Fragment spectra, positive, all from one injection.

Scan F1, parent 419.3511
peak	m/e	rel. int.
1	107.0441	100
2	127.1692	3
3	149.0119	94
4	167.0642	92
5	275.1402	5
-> Best ion formula, uncertain: C27H47O3+. This scan alone may not settle the call. Some main peaks are unassigned, so the spectrum may be mixed. Retention time: 23.3 min.

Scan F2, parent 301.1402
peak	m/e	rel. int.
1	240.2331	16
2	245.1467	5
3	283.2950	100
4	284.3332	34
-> Ion formula C16H22NaO4+; adduct and structure open. Another ion of the same compound would help confirm this. Retention time: 23.4 min.

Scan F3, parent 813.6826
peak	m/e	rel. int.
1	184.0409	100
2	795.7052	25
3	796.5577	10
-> Best ion formula, uncertain: C47H94N2O6P+. This scan alone may not settle the call. Retention time: 23.4 min.

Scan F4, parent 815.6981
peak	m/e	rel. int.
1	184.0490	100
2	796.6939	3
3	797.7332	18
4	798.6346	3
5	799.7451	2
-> Probably SM 42:1;O2, C47H95N2O6P, as [M+H]+. Estimated probability 0.71. Retention time: 23.5 min.

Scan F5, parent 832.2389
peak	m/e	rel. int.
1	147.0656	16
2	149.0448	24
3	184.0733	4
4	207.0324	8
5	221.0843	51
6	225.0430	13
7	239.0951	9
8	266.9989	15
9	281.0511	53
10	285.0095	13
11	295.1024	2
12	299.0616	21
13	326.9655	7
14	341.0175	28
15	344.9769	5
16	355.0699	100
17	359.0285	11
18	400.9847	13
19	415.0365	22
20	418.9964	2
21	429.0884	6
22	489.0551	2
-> Low-mass fragments fit 149.0448 C5H9O5+, 147.0656 C6H11O4+. Retention time: 23.5 min.

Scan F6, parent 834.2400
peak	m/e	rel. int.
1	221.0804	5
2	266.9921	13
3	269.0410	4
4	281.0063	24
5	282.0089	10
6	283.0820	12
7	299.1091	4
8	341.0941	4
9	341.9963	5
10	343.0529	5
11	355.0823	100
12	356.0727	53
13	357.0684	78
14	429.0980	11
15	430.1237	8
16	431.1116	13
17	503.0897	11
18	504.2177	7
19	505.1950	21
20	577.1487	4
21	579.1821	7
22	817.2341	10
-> Likely siloxane background ion. This scan alone may not settle the call. Estimated probability 0.93. Retention time: 23.5 min.

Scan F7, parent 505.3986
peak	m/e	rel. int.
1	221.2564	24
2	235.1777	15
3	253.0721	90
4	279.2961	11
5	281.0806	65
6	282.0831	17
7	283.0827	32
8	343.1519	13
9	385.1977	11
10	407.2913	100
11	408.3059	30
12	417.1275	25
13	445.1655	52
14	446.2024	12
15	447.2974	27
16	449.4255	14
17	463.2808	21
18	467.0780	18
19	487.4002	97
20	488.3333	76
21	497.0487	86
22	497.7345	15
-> Best ion formula, uncertain: C30H53N2O4+. This scan alone may not settle the call. Retention time: 23.5 min.

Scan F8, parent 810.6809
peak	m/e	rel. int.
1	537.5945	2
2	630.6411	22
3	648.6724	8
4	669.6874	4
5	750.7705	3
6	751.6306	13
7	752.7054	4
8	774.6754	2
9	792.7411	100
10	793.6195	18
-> Best ion formula, uncertain: C48H92NO8+. This scan alone may not settle the call. Some main peaks are unassigned, so the spectrum may be mixed. Retention time: 23.6 min.

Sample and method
Mass spectrometer: LTQ Velos ETD
Run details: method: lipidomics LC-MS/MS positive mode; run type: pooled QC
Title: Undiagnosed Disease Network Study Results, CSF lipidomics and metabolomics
